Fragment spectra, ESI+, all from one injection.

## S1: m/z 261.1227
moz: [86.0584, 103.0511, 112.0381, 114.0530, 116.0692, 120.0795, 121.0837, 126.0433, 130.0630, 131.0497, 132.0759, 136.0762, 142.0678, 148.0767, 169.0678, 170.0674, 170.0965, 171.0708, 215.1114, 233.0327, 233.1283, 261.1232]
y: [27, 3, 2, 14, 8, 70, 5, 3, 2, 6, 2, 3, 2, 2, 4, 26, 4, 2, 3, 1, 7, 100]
Tentatively cyclo(Phe-4-Hyp), O=C1C(Cc2ccccc2)N=C(O)C2CC(O)CN12 (C14H16N2O3, [M+H]+). Confidence 0.70. Observed at 139 s.
Assigned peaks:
  261.1232 = C14H17N2O3+ (precursor)
  233.1283 = C13H17N2O2+ loss of CO
  170.0965 = C12H12N+ loss of C2H5NO3
  170.0674 = C7H10N2O3+•
  136.0762 = C8H10NO+
  131.0497 = C9H7O+
  120.0795 = C8H10N+
  116.0692 = C5H10NO2+
  103.0511 = C3H7N2O2+
Structure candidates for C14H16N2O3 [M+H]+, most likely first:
  cyclo(Phe-4-Hyp), O=C1C(Cc2ccccc2)N=C(O)C2CC(O)CN12: 70%
  cyclo(-L-Phe-D-6-Hyp), O=C1C(Cc2ccccc2)N=C(O)C2(O)CCCN12: 10%
  other: 20%

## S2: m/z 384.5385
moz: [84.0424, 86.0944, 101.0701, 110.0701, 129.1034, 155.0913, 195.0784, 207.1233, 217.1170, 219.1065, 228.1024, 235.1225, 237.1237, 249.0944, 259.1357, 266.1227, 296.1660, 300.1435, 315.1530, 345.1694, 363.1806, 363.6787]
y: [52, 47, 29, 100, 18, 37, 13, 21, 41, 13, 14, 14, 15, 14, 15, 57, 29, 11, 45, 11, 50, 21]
Small ions: 101.0701 C4H9N2O+. No formula scored well. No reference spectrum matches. Observed at 131 s.

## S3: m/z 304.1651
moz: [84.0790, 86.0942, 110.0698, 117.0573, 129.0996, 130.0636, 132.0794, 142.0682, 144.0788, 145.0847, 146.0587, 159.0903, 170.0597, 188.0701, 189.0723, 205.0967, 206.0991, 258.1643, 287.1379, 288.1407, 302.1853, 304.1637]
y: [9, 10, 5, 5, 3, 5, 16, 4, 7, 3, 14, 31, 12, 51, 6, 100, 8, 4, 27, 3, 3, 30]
Tentatively tryptophylvaline, CC(C)C(NC(=O)C(N)Cc1c[nH]c2ccccc12)C(=O)O or a related isomer (C16H21N3O3, [M+H]+). Confidence 0.54. Observed at 134 s.
Assigned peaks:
  304.1637 = C16H22N3O3+ (precursor)
  287.1379 = C16H19N2O3+ loss of NH3
  205.0967 = C11H13N2O2+ loss of C5H9NO
  188.0701 = C11H10NO2+
  170.0597 = C11H8NO+
  159.0903 = C10H11N2+
  146.0587 = C9H8NO+
  132.0794 = C9H10N+
  130.0636 = C9H8N+
  110.0698 = C5H8N3+
Structure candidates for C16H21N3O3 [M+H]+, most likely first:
  tryptophylvaline, CC(C)C(NC(=O)C(N)Cc1c[nH]c2ccccc12)C(=O)O: 54%
  Val-trp, CC(C)C(N)C(=O)NC(Cc1c[nH]c2ccccc12)C(=O)O: 11%
  other: 35%

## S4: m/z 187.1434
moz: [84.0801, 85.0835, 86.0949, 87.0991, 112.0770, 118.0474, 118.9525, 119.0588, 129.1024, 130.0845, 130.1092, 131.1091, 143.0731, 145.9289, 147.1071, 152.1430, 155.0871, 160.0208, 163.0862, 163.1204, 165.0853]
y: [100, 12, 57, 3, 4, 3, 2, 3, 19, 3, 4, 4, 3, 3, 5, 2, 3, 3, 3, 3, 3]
C9H19N2O2+; most likely C9H18N2O2 as [M+H]+. No structure assigned. A better scan would help confirm this. Confidence 0.71. Observed at 134 s.
Assigned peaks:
  129.1024 = C6H13N2O+ loss of C3H6O
  84.0801 = C5H10N+

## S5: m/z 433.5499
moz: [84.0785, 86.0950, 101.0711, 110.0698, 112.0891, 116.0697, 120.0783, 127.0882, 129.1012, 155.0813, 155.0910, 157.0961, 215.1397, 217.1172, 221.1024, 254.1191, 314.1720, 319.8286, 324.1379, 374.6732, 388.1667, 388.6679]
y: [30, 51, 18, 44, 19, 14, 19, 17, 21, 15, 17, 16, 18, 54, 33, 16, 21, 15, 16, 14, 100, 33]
Small ions: 116.0697 C5H10NO2+, 101.0711 C4H9N2O+, 86.0950 C5H12N+. Commonly read as 86.0950 (leucine or isoleucine immonium), though other structures fit. No formula scored well. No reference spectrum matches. Observed at 133 s.

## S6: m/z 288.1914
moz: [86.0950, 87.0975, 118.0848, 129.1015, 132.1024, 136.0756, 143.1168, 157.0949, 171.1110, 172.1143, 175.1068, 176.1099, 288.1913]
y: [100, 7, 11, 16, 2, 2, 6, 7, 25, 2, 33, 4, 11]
Tentatively Ile-Gly-Val, CCC(C)C(N)C(=O)NCC(=O)NC(C(=O)O)C(C)C or a related isomer (C13H25N3O4, [M+H]+). Confidence 0.56. Observed at 126 s.
Assigned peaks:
  288.1913 = C13H26N3O4+ (precursor)
  175.1068 = C7H15N2O3+
  171.1110 = C8H15N2O2+
  143.1168 = C7H15N2O+
  129.1015 = C6H13N2O+
  118.0848 = C5H12NO2+
  86.0950 = C5H12N+
Structure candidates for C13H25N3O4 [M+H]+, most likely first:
  Ile-Gly-Val, CCC(C)C(N)C(=O)NCC(=O)NC(C(=O)O)C(C)C: 56%
  Leu-Gly-Val, CC(C)CC(N)C(=O)NCC(=O)NC(C(=O)O)C(C)C: 6%
  other: 38%

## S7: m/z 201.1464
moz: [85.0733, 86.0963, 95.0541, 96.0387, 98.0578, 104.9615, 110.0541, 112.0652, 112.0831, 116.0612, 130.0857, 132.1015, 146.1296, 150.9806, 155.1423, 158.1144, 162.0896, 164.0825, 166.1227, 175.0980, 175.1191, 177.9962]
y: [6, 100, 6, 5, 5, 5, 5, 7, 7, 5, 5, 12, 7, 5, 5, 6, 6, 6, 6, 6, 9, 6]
Small ions: 146.1296 C6H16N3O+. No formula scored well. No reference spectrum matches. Observed at 136 s.

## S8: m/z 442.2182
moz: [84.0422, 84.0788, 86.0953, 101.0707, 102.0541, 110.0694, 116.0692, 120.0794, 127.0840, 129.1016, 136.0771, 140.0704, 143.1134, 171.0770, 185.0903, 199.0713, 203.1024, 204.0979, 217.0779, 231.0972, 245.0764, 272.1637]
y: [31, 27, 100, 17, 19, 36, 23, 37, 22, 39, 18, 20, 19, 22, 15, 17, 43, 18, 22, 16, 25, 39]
Small ions: 116.0692 C5H10NO2+, 102.0541 C4H8NO2+, 101.0707 C4H9N2O+, 86.0953 C5H12N+. Commonly read as 86.0953 (leucine or isoleucine immonium), though other structures fit. No formula scored well. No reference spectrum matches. Observed at 139 s.

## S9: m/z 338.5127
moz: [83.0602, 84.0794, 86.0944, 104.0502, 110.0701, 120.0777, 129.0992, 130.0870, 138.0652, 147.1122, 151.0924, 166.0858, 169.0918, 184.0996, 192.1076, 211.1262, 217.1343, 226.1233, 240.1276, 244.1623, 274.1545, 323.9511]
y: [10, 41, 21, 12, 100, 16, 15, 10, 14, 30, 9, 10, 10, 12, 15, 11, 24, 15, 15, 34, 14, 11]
Small ions: 130.0870 C6H12NO2+, 104.0502 C7H6N+, 84.0794 C5H10N+, 83.0602 C4H7N2+. Commonly read as 84.0794 (lysine or pipecolate immonium), though other structures fit. No formula scored well. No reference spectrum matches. Observed at 133 s.

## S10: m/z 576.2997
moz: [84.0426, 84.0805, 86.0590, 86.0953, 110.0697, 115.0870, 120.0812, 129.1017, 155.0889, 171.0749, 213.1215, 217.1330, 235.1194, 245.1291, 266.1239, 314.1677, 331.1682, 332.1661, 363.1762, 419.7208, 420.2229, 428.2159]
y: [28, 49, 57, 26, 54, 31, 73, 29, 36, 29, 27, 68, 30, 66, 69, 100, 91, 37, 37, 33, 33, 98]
Small ions: 120.0812 C8H10N+, 115.0870 C5H11N2O+, 86.0953 C5H12N+, 86.0590 C4H8NO+, 84.0805 C5H10N+. Commonly read as 120.0812 (phenylalanine immonium), 86.0953 (leucine or isoleucine immonium), 84.0805 (lysine or pipecolate immonium), though other structures fit. No formula scored well. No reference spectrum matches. Observed at 131 s.

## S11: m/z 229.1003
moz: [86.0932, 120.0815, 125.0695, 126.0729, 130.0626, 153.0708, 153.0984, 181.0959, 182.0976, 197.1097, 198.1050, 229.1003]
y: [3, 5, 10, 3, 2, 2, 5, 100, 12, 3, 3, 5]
Tentatively cyclo(methionylpropyl), CSCCC1NC(=O)C2CCCN2C1=O or a related isomer (C10H16N2O2S, [M+H]+). A better scan would help confirm this. Confidence 0.58. Observed at 128 s.
Assigned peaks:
  229.1003 = C10H17N2O2S+ (precursor)
  181.0959 = C9H13N2O2+ loss of CH4S
  125.0695 = C6H9N2O+
  120.0815 = C8H10N+
Structure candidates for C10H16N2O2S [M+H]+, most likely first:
  cyclo(methionylpropyl), CSCCC1NC(=O)C2CCCN2C1=O: 58%
  other: 42%

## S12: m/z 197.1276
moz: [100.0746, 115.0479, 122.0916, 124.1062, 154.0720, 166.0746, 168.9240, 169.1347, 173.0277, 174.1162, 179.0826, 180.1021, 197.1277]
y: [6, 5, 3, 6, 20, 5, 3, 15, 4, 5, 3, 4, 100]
Ion formula probably C10H17N2O2+. Possibly formed in the source. Observed at 125 s.

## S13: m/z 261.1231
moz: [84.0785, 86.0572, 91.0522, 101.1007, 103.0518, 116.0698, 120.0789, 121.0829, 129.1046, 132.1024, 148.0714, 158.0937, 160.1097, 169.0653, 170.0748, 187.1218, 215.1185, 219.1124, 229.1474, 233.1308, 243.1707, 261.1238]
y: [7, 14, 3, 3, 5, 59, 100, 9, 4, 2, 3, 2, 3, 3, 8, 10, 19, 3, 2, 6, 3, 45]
Tentatively cyclo(Phe-4-Hyp), O=C1C(Cc2ccccc2)N=C(O)C2CC(O)CN12 (C14H16N2O3, [M+H]+). Confidence 0.54. Observed at 137 s.
Assigned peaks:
  261.1238 = C14H17N2O3+ (precursor)
  215.1185 = C13H15N2O+ loss of CH2O2
  187.1218 = C12H15N2+ loss of C2H2O3
  116.0698 = C5H10NO2+
Structure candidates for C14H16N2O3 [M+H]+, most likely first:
  cyclo(Phe-4-Hyp), O=C1C(Cc2ccccc2)N=C(O)C2CC(O)CN12: 54%
  cyclo(-L-Phe-D-6-Hyp), O=C1C(Cc2ccccc2)N=C(O)C2(O)CCCN12: 10%
  O=C1NC(Cc2ccccc2)C(=O)N2CCC(O)C12: 6%
  3S-hydroxylcyclo(S-Pro-S-Phe), O=C1NC(Cc2ccccc2)C(=O)N2C(O)CCC12: 4%
  other: 26%

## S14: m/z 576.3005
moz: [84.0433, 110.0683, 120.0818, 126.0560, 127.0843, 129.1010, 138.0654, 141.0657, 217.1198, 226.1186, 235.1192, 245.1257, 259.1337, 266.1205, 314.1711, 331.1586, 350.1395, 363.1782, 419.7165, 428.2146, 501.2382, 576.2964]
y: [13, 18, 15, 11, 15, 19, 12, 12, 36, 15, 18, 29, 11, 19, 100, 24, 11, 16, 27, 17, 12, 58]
No formula scored well. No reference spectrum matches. Observed at 130 s.

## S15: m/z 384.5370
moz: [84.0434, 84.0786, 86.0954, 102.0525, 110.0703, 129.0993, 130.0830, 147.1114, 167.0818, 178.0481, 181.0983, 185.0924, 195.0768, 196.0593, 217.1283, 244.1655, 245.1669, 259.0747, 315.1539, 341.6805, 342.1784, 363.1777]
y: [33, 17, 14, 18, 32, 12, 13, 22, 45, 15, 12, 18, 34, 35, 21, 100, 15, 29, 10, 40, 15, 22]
Small ions: 147.1114 C6H15N2O2+, 86.0954 C5H12N+. No formula scored well. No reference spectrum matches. Observed at 132 s.

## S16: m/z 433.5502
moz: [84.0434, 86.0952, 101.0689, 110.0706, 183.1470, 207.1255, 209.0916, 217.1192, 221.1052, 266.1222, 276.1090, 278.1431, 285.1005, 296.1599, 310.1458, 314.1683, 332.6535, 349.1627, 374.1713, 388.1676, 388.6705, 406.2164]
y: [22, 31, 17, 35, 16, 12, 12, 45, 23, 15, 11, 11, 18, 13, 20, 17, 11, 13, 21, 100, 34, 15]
Small ions: 86.0952 C5H12N+. Commonly read as 86.0952 (leucine or isoleucine immonium), though other structures fit. No formula scored well. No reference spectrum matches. Observed at 131 s.

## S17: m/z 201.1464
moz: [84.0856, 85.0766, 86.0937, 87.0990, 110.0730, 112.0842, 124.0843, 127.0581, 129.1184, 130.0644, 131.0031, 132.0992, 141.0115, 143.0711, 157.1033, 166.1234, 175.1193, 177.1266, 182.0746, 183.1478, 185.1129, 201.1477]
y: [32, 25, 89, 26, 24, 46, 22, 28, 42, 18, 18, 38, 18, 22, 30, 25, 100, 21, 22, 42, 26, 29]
No formula scored well. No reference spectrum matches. Observed at 139 s.

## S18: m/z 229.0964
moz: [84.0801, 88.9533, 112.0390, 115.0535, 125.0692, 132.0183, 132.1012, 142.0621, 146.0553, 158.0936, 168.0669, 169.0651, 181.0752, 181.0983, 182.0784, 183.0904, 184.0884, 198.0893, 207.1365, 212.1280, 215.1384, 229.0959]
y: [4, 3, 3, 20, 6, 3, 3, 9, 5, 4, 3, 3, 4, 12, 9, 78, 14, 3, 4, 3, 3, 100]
Tentatively CC1=NC(C(=O)O)Cc2c1[nH]c1ccccc21 (C13H12N2O2, [M+H]+). Confidence 0.58. Observed at 138 s.
Assigned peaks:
  229.0959 = C13H13N2O2+ (precursor)
  183.0904 = C12H11N2+ loss of CH2O2
  181.0752 = C12H9N2+ loss of CH4O2
  115.0535 = C9H7+
  112.0390 = C5H6NO2+
Structure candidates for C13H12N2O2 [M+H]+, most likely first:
  CC1=NC(C(=O)O)Cc2c1[nH]c1ccccc21: 58%
  other: 42%

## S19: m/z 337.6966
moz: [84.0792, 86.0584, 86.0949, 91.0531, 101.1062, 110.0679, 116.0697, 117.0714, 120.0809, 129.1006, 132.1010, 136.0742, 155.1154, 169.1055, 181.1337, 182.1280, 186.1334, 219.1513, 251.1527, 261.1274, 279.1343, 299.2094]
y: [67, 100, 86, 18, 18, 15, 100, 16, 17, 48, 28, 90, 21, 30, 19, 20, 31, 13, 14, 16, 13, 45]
Small ions: 120.0809 C8H10N+, 116.0697 C5H10NO2+, 101.1062 C5H13N2+, 86.0949 C5H12N+. Commonly read as 120.0809 (phenylalanine immonium), 86.0949 (leucine or isoleucine immonium), though other structures fit. No formula scored well. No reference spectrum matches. Observed at 138 s.

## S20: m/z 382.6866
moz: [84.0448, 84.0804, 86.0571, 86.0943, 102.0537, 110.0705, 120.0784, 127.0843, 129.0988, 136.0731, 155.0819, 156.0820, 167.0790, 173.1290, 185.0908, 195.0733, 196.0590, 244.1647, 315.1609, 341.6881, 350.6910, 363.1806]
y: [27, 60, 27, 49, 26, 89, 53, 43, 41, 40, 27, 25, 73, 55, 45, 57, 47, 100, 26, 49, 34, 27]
Small ions: 102.0537 C4H8NO2+, 84.0804 C5H10N+, 84.0448 C4H6NO+. Commonly read as 84.0804 (lysine or pipecolate immonium), 84.0448 (glutamate or glutamine fragment), though other structures fit. No formula scored well. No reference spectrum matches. Observed at 134 s.

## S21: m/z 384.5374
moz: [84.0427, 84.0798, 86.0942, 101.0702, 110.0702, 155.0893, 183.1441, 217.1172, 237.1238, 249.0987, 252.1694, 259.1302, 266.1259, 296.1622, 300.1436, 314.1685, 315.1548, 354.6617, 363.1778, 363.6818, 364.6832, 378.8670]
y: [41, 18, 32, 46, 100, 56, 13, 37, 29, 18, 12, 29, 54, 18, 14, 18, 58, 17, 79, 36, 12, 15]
Small ions: 101.0702 C4H9N2O+, 84.0798 C5H10N+. Commonly read as 84.0798 (lysine or pipecolate immonium), though other structures fit. No formula scored well. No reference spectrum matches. Observed at 130 s.

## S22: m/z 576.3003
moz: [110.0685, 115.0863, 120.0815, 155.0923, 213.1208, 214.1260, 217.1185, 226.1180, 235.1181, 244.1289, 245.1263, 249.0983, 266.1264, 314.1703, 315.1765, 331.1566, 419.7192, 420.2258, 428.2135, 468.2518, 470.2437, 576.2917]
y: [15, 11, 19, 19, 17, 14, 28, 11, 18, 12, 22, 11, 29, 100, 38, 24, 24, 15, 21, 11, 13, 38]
Small ions: 120.0815 C8H10N+, 115.0863 C5H11N2O+. Commonly read as 120.0815 (phenylalanine immonium), though other structures fit. No formula scored well. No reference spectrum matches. Observed at 129 s.

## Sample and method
Organism listed for the study: Homo sapiens
Instrument: maXis
Setting: anaerobic
Method: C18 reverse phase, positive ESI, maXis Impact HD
Extract: SPE, 100% methanol elution
Medium: reinforced clostridial medium
Material: culture supernatant
Strain: Clostridium cadaveris CC88A
Data set: HMP cultures full set
MassIVE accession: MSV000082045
